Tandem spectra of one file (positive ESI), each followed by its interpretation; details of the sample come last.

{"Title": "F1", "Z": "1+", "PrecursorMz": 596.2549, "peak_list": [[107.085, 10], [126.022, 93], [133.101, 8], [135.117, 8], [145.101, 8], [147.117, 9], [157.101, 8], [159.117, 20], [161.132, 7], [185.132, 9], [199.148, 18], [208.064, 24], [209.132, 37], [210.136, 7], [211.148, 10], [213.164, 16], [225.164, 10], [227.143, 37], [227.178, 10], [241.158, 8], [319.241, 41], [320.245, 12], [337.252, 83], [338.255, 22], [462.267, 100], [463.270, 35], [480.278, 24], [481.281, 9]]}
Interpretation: [M+H]+ of C26H45NO10S2; a weak lead is 3-Sulfocholyltaurine, CC(CCC(=O)NCCS(=O)(=O)O)C1CCC2C3C(O)CC4CC(OS(=O)(=O)O)CCC4(C)C3CC(O)C12C or something close to it. Likely class: Steroids and steroid derivatives. It comes off at 210 s.
Chance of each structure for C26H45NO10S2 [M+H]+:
- 0.40 3-Sulfocholyltaurine, CC(CCC(=O)NCCS(=O)(=O)O)C1CCC2C3C(O)CC4CC(OS(=O)(=O)O)CCC4(C)C3CC(O)C12C
- 0.13 CC(CCC(=O)NCCS(=O)(=O)O)C1CCC2C3C(OS(=O)(=O)O)CC4CC(O)CCC4(C)C3CC(O)C12C
- 0.06 CC(CCC(=O)NCCS(=O)(=O)O)C1CCC2C3C(OS(=O)(=O)O)C(O)C4CC(O)CCC4(C)C3CCC12C
- 0.41 other
Peak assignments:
- 462.267 = C22H40NO9+
- 337.252 = C24H33O+
- 319.241 = C24H31+
- 241.158 = C17H21O+
- 227.143 = C16H19O+
- 225.164 = C17H21+
- 213.164 = C16H21+
- 211.148 = C16H19+
- 209.132 = C16H17+
- 208.064 = C7H14NO4S+
- 199.148 = C15H19+
- 185.132 = C14H17+
- 161.132 = C12H17+
- 159.117 = C12H15+
- 157.101 = C12H13+
- 147.117 = C11H15+
- 145.101 = C11H13+
- 135.117 = C10H15+
- 133.101 = C10H13+
- 126.022 = C2H8NO3S+
- 107.085 = C8H11+

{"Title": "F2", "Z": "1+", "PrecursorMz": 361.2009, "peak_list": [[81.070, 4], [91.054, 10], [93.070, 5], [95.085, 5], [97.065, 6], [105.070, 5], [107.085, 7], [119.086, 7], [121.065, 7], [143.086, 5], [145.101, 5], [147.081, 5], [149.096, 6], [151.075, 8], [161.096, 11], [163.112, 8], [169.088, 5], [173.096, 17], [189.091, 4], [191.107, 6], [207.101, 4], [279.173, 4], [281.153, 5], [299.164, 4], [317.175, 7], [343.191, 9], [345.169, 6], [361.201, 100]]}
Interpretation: Likely formula C21H28O5 ([M+H]+, ion C21H29O5+). It comes off at 208 s.
Peak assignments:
- 361.201 = precursor
- 345.169 = C20H25O5+ (loss of CH4)
- 343.191 = C21H27O4+ (loss of H2O)
- 317.175 = C19H25O4+ (loss of C2H4O)
- 299.164 = C19H23O3+ (loss of C2H6O2)
- 281.153 = C19H21O2+ (loss of C2H8O3)
- 279.173 = C20H23O+ (loss of CH6O4)
- 207.101 = C12H15O3+
- 191.107 = C12H15O2+
- 189.091 = C12H13O2+
- 173.096 = C12H13O+
- 163.112 = C11H15O+
- 161.096 = C11H13O+
- 151.075 = C9H11O2+
- 149.096 = C10H13O+
- 147.081 = C10H11O+
- 145.101 = C11H13+
- 143.086 = C11H11+
- 121.065 = C8H9O+
- 119.086 = C9H11+
- 107.085 = C8H11+
- 105.070 = C8H9+
- 97.065 = C6H9O+
- 95.085 = C7H11+
- 93.070 = C7H9+
- 91.054 = C7H7+
- 81.070 = C6H9+

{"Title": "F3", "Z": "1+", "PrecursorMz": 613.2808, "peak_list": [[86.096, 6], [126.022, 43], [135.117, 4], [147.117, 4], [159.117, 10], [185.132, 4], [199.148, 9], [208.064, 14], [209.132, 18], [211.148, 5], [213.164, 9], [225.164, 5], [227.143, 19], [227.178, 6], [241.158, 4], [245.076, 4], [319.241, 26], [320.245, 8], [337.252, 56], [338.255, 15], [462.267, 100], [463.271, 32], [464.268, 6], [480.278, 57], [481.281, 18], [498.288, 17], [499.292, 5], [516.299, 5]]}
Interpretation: [M+NH4]+ of C26H45NO10S2; a weak lead is 3-Sulfocholyltaurine, CC(CCC(=O)NCCS(=O)(=O)O)C1CCC2C3C(O)CC4CC(OS(=O)(=O)O)CCC4(C)C3CC(O)C12C or something close to it. Likely class: Steroids and steroid derivatives. It comes off at 208 s.
Chance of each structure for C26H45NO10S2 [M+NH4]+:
- 0.28 3-Sulfocholyltaurine, CC(CCC(=O)NCCS(=O)(=O)O)C1CCC2C3C(O)CC4CC(OS(=O)(=O)O)CCC4(C)C3CC(O)C12C
- 0.14 CC(CCC(=O)NCCS(=O)(=O)O)C1CCC2C3C(OS(=O)(=O)O)CC4CC(O)CCC4(C)C3CC(O)C12C
- 0.03 CC(CCC(=O)NCCS(=O)(=O)O)C1CCC2C3C(O)CC4CC(O)CCC4(C)C3CC(OS(=O)(=O)O)C12C (in silico)
- 0.55 other
Peak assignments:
- 516.299 = C26H46NO7S+ (loss of H3NO3S)
- 498.288 = C23H48NO6S2+
- 464.268 = C22H42NO7S+
- 462.267 = C22H40NO9+
- 241.158 = C17H21O+
- 227.178 = C17H23+
- 227.143 = C16H19O+
- 225.164 = C17H21+
- 213.164 = C16H21+
- 211.148 = C16H19+
- 208.064 = C7H14NO4S+
- 199.148 = C15H19+
- 185.132 = C14H17+
- 159.117 = C12H15+
- 147.117 = C11H15+
- 135.117 = C10H15+
- 126.022 = C2H8NO3S+
- 86.096 = C5H12N+

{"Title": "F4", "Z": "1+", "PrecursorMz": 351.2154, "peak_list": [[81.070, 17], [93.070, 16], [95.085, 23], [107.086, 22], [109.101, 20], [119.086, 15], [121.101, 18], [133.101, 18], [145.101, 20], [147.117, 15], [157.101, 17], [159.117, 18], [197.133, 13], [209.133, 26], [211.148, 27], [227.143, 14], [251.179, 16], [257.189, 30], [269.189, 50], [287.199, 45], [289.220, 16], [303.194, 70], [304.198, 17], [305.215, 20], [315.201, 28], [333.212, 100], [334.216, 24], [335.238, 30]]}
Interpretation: Precursor loses CH2O2 + H2O to 287.199. Fragments with one fitting formula: 159.117 C12H15+, 157.101 C12H13+, 147.117 C11H15+, 145.101 C11H13+, 133.101 C10H13+, 121.101 C9H13+, 119.086 C9H11+, 109.101 C8H13+, 107.086 C8H11+, 95.085 C7H11+, 93.070 C7H9+, 81.070 C6H9+. No formula scored well. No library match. It comes off at 211 s.

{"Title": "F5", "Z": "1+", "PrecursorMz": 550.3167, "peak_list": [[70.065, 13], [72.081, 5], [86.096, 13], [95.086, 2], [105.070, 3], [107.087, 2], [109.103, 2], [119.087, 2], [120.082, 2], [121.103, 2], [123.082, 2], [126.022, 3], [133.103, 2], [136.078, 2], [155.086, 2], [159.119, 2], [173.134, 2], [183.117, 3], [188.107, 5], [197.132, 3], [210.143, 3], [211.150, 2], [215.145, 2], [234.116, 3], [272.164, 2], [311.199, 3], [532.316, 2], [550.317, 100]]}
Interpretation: A weak lead: PC 18:1;O2, C26H50NO10P, [M+H-H2O]+. A better scan would help confirm this. It comes off at 211 s.
Peak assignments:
- 550.317 = precursor
- 311.199 = C14H32O5P+
- 211.150 = C16H19+
- 197.132 = C15H17+
- 188.107 = C12H14NO+
- 183.117 = C14H15+
- 155.086 = C12H11+
- 123.082 = C8H11O+
- 105.070 = C8H9+
- 95.086 = C7H11+
- 86.096 = C5H12N+
- 72.081 = C4H10N+
- 70.065 = C4H8N+

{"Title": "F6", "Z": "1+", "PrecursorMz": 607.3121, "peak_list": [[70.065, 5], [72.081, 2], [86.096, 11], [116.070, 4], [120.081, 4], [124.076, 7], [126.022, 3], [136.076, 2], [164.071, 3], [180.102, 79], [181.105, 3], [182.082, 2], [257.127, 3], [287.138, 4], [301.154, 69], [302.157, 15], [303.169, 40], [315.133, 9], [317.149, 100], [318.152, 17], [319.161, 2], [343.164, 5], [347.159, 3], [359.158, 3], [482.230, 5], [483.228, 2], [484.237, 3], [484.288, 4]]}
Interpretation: Likely formula C33H42N4O7 ([M+H]+, ion C33H43N4O7+). Likely class: Tetrapyrroles and derivatives. It comes off at 212 s.
Peak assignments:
- 343.164 = C19H23N2O4+
- 317.149 = C17H21N2O4+
- 315.133 = C17H19N2O4+
- 303.169 = C17H23N2O3+
- 301.154 = C17H21N2O3+
- 180.102 = C10H14NO2+
- 124.076 = C7H10NO+
- 116.070 = C5H10NO2+
- 86.096 = C5H12N+
- 70.065 = C4H8N+

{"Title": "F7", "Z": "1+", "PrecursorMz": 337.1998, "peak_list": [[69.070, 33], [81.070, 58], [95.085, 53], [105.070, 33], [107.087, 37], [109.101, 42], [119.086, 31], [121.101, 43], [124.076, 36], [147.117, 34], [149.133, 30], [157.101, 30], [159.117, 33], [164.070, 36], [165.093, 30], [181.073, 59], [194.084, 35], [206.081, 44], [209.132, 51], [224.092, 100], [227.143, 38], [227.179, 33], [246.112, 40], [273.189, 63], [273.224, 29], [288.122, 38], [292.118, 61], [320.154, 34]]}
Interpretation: Fragments with one fitting formula: 159.117 C12H15+, 157.101 C12H13+, 149.133 C11H17+, 147.117 C11H15+, 121.101 C9H13+, 119.086 C9H11+, 109.101 C8H13+, 107.087 C8H11+, 105.070 C8H9+, 95.085 C7H11+, 81.070 C6H9+, 69.070 C5H9+. No formula scored well. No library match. It comes off at 207 s.

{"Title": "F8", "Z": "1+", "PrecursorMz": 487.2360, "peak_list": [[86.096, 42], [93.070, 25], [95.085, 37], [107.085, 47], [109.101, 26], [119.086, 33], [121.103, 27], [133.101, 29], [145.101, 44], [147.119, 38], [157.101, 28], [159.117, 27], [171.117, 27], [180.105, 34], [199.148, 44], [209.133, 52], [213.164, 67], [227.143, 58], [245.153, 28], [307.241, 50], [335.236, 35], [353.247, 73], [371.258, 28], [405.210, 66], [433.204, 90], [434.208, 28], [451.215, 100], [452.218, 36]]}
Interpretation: Precursor loses 2 H2O to 451.215, 3 H2O to 433.204. Fragments with one fitting formula: 171.117 C13H15+, 159.117 C12H15+, 157.101 C12H13+, 145.101 C11H13+, 133.101 C10H13+, 119.086 C9H11+, 109.101 C8H13+, 107.085 C8H11+, 95.085 C7H11+, 93.070 C7H9+, 86.096 C5H12N+. Often a marker: 86.096 (leucine or isoleucine immonium); isomers are possible. No formula scored well. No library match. It comes off at 207 s.

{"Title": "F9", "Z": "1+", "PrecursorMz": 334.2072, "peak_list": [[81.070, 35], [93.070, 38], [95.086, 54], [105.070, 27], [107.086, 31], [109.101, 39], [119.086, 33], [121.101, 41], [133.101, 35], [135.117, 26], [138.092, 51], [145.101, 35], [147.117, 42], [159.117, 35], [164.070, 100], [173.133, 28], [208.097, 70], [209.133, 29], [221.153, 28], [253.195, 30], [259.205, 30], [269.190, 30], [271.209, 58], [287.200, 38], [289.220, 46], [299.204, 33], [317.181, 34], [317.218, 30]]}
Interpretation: Precursor loses NH3 to 317.181. Fragments with one fitting formula: 133.101 C10H13+, 121.101 C9H13+, 119.086 C9H11+, 109.101 C8H13+, 107.086 C8H11+, 105.070 C8H9+, 95.086 C7H11+, 93.070 C7H9+, 81.070 C6H9+. No formula scored well. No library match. It comes off at 211 s.

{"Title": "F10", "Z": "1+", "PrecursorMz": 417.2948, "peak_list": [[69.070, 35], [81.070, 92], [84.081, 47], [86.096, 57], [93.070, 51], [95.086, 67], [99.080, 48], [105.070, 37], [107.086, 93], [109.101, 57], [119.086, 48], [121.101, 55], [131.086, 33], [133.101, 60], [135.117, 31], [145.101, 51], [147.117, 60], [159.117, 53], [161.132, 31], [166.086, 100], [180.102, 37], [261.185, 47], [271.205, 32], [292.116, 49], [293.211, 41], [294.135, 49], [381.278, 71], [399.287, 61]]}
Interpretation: Candidate ion formulas, none certain: C21H41N2O6+ (81% of fragment height). The first would be C21H40N2O6 as [M+H]+. Under C21H41N2O6+: fragment formulas: 399.287 C21H39N2O5+, 293.211 C18H29O3+, 271.205 C19H27O+, 180.102 C10H14NO2+, 166.086 C9H12NO2+, 161.132 C12H17+, 159.117 C12H15+, 147.117 C11H15+, 145.101 C11H13+, 135.117 C10H15+, 133.101 C10H13+, 131.086 C10H11+, 121.101 C9H13+, 119.086 C9H11+, 109.101 C8H13+, 107.086 C8H11+, 105.070 C8H9+, 99.080 C6H11O+, 95.086 C7H11+, 93.070 C7H9+, 86.096 C5H12N+, 84.081 C5H10N+, 81.070 C6H9+, 69.070 C5H9+. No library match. It comes off at 213 s.

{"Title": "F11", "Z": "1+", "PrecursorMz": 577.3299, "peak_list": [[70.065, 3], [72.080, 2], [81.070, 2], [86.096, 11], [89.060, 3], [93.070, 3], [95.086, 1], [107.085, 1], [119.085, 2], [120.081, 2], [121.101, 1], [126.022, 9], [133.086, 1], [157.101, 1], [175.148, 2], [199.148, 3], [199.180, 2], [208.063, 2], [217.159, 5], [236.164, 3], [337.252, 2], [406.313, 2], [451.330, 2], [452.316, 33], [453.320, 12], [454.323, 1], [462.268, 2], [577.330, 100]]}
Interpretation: Best ion formula, uncertain: C31H49N2O6S+. Likely class: Steroids and steroid derivatives. It comes off at 209 s.
Peak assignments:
- 577.330 = precursor
- 462.268 = C26H40NO4S+
- 452.316 = C29H42NO3+
- 451.330 = C29H43N2O2+
- 236.164 = C14H22NO2+
- 217.159 = C15H21O+
- 208.063 = C7H14NO4S+
- 199.180 = C11H23N2O+
- 199.148 = C15H19+
- 175.148 = C13H19+
- 157.101 = C12H13+
- 126.022 = C2H8NO3S+
- 121.101 = C9H13+
- 120.081 = C8H10N+
- 119.085 = C9H11+
- 107.085 = C8H11+
- 93.070 = C7H9+
- 86.096 = C5H12N+
- 81.070 = C6H9+
- 72.080 = C4H10N+
- 70.065 = C4H8N+

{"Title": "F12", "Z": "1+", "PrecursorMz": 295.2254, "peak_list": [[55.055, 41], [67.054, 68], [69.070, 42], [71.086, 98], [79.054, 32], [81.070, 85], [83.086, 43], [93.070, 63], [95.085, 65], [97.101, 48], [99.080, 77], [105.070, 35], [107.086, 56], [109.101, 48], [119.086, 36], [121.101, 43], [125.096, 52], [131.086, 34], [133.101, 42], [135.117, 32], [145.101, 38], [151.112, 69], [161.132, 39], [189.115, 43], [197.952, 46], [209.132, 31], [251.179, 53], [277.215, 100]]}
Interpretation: Likely formula C18H30O3 ([M+H]+, ion C18H31O3+). Likely class: Fatty Acyls. It comes off at 213 s.
Peak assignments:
- 277.215 = C18H29O2+ (loss of H2O)
- 161.132 = C12H17+
- 151.112 = C10H15O+
- 145.101 = C11H13+
- 135.117 = C10H15+
- 133.101 = C10H13+
- 131.086 = C10H11+
- 125.096 = C8H13O+
- 121.101 = C9H13+
- 119.086 = C9H11+
- 109.101 = C8H13+
- 107.086 = C8H11+
- 105.070 = C8H9+
- 99.080 = C6H11O+
- 97.101 = C7H13+
- 95.085 = C7H11+
- 93.070 = C7H9+
- 83.086 = C6H11+
- 81.070 = C6H9+
- 79.054 = C6H7+
- 71.086 = C5H11+
- 69.070 = C5H9+
- 67.054 = C5H7+
- 55.055 = C4H7+

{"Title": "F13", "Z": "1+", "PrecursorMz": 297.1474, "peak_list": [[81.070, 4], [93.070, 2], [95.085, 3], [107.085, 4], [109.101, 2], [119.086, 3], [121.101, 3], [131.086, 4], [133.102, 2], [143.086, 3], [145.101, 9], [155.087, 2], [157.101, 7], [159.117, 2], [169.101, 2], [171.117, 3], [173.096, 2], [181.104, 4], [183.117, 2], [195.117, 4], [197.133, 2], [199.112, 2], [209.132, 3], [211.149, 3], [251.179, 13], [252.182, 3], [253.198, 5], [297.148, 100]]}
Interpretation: Best ion formula, uncertain: C19H21O3+. It comes off at 208 s.
Peak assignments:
- 297.148 = precursor
- 211.149 = C16H19+ (loss of C3H2O3)
- 209.132 = C16H17+ (loss of C3H4O3)
- 199.112 = C14H15O+ (loss of C5H6O2)
- 197.133 = C15H17+
- 195.117 = C15H15+
- 183.117 = C14H15+
- 173.096 = C12H13O+
- 171.117 = C13H15+
- 169.101 = C13H13+
- 159.117 = C12H15+
- 157.101 = C12H13+
- 145.101 = C11H13+
- 143.086 = C11H11+
- 133.102 = C10H13+
- 131.086 = C10H11+
- 121.101 = C9H13+
- 119.086 = C9H11+
- 109.101 = C8H13+
- 107.085 = C8H11+
- 95.085 = C7H11+
- 93.070 = C7H9+
- 81.070 = C6H9+

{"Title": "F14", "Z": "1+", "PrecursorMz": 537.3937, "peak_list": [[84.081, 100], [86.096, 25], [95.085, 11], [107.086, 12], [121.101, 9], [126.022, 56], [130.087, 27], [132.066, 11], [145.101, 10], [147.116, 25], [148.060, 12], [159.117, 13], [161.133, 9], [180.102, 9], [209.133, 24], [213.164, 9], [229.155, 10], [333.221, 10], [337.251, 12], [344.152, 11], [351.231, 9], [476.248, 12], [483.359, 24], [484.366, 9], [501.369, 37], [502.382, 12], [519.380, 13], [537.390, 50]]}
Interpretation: Best ion formula, uncertain: C30H53N2O6+. It comes off at 213 s.
Chance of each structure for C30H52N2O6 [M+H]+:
- 0.07 Lys-CA, CC(CCC(=O)NC(CCCCN)C(=O)O)C1CCC2C3C(O)CC4CC(O)CCC4(C)C3CC(O)C12C
- 0.07 Lys-bMCA, CC(CCC(=O)NC(CCCCN)C(=O)O)C1CCC2C3C(O)C(O)C4CC(O)CCC4(C)C3CCC12C (in silico)
- 0.86 other
Peak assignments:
- 537.390 = precursor
- 519.380 = C30H51N2O5+ (loss of H2O)
- 501.369 = C30H49N2O4+ (loss of 2 H2O)
- 483.359 = C30H47N2O3+ (loss of 3 H2O)
- 229.155 = C11H21N2O3+
- 213.164 = C16H21+
- 209.133 = C16H17+
- 180.102 = C10H14NO2+
- 161.133 = C12H17+
- 159.117 = C12H15+
- 148.060 = C5H10NO4+
- 147.116 = C11H15+
- 145.101 = C11H13+
- 132.066 = C5H10NO3+
- 130.087 = C6H12NO2+
- 121.101 = C9H13+
- 107.086 = C8H11+
- 95.085 = C7H11+
- 86.096 = C5H12N+
- 84.081 = C5H10N+

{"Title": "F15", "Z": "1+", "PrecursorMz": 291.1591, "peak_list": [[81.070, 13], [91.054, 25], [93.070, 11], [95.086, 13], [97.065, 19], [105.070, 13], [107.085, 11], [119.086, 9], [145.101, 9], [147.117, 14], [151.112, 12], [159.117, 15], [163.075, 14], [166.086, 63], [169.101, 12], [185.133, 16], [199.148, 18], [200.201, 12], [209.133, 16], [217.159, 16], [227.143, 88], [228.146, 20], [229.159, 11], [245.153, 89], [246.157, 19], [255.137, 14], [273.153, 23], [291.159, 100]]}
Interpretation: Likely formula C17H22O4 ([M+H]+, ion C17H23O4+). It comes off at 206 s.
Peak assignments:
- 291.159 = precursor
- 255.137 = C17H19O2+ (loss of 2 H2O)
- 245.153 = C16H21O2+ (loss of CH2O2)
- 229.159 = C16H21O+ (loss of CH2O3)
- 227.143 = C16H19O+ (loss of CH2O2 + H2O)
- 217.159 = C15H21O+ (loss of C2H2O3)
- 209.133 = C16H17+ (loss of CH6O4)
- 199.148 = C15H19+ (loss of C2H4O4)
- 185.133 = C14H17+
- 169.101 = C13H13+
- 163.075 = C10H11O2+
- 159.117 = C12H15+
- 151.112 = C10H15O+
- 147.117 = C11H15+
- 145.101 = C11H13+
- 119.086 = C9H11+
- 107.085 = C8H11+
- 105.070 = C8H9+
- 97.065 = C6H9O+
- 95.086 = C7H11+
- 93.070 = C7H9+
- 91.054 = C7H7+
- 81.070 = C6H9+

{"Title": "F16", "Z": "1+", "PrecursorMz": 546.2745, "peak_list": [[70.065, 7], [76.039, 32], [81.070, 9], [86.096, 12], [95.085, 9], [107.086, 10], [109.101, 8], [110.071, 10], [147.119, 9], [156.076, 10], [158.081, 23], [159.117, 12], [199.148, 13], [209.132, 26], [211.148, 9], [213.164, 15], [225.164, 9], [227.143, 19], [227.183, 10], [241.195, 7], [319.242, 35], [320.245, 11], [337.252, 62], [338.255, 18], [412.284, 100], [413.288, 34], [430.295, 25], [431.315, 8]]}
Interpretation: [M+H]+ of C26H43NO9S; a weak lead is CC(CCC(=O)NCC(=O)O)C1CCC2C3C(O)CC4CC(OS(=O)(=O)O)CCC4(C)C3CC(O)C12C or something close to it. Likely class: Steroids and steroid derivatives. It comes off at 209 s.
Chance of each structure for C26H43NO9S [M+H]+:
- 0.20 CC(CCC(=O)NCC(=O)O)C1CCC2C3C(O)CC4CC(OS(=O)(=O)O)CCC4(C)C3CC(O)C12C
- 0.06 CC(CCC(=O)NCC(=O)O)C1CCC2C3C(OS(=O)(=O)O)CC4CC(O)CCC4(C)C3CC(O)C12C
- 0.74 other
Peak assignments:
- 412.284 = C23H40O6+•
- 337.252 = C24H33O+
- 319.242 = C24H31+
- 241.195 = C18H25+
- 227.183 = C14H27S+
- 227.143 = C16H19O+
- 225.164 = C17H21+
- 213.164 = C16H21+
- 211.148 = C16H19+
- 209.132 = C16H17+
- 199.148 = C15H19+
- 159.117 = C12H15+
- 158.081 = C7H12NO3+
- 109.101 = C8H13+
- 107.086 = C8H11+
- 95.085 = C7H11+
- 86.096 = C5H12N+
- 81.070 = C6H9+
- 76.039 = C2H6NO2+
- 70.065 = C4H8N+

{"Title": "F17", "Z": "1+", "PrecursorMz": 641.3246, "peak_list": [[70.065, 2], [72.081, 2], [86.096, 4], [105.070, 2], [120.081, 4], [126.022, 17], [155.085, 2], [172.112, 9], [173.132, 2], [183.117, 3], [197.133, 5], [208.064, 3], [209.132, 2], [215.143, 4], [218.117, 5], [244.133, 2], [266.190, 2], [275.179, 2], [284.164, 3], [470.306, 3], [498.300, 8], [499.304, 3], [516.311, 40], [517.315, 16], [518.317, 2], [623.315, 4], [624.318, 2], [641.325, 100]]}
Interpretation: Precursor loses H2O to 623.315. Fragments with one fitting formula: 172.112 C12H14N+, 155.085 C12H11+, 120.081 C8H10N+, 105.070 C8H9+, 86.096 C5H12N+, 70.065 C4H8N+. No formula scored well. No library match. It comes off at 208 s.

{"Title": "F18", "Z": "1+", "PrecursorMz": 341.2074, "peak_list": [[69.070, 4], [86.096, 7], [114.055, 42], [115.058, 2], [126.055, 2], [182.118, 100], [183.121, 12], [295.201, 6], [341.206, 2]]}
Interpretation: Likely formula C17H28N2O5 ([M+H]+, ion C17H29N2O5+). Likely class: Carboxylic acids and derivatives. A better scan would help confirm this. It comes off at 210 s.
Peak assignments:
- 341.206 = precursor
- 295.201 = C16H27N2O3+ (loss of CH2O2)
- 182.118 = C10H16NO2+
- 114.055 = C5H8NO2+
- 86.096 = C5H12N+

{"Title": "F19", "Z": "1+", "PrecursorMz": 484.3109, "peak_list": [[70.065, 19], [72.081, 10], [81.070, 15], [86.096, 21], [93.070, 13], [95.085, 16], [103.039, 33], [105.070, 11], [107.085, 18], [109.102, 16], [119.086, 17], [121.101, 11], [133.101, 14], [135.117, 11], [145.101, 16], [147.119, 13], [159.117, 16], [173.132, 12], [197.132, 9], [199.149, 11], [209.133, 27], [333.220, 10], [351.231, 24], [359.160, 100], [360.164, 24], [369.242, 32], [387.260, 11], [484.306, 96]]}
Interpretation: Fragments with one fitting formula: 173.132 C13H17+, 159.117 C12H15+, 145.101 C11H13+, 135.117 C10H15+, 133.101 C10H13+, 121.101 C9H13+, 119.086 C9H11+, 107.085 C8H11+, 105.070 C8H9+, 103.039 C4H7O3+, 95.085 C7H11+, 93.070 C7H9+, 86.096 C5H12N+, 81.070 C6H9+, 72.081 C4H10N+, 70.065 C4H8N+. Often a marker: 86.096 (leucine or isoleucine immonium), 70.065 (proline immonium); isomers are possible. No formula scored well. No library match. It comes off at 212 s.

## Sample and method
Organism: Mus musculus
Acquired on: Q-Exactive
Study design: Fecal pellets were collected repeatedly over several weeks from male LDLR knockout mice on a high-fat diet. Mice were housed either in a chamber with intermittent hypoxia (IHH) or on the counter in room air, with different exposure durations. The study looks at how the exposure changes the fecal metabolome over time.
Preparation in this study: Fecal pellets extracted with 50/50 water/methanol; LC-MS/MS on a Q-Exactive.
This injection: medium: high-fat diet; genotype: LDLR knockout; time: collection 11; latitude and longitude as deposited: 32.84 N, 117.26 W; material: feces; dose: 6 weeks; cage: 6; extract: 50/50 water/methanol; treatment: intermittent hypoxia (IHH); setting: In chamber
Dataset: Mouse Fecal Metabolites
Keywords: Mouse, Fecal, Feces
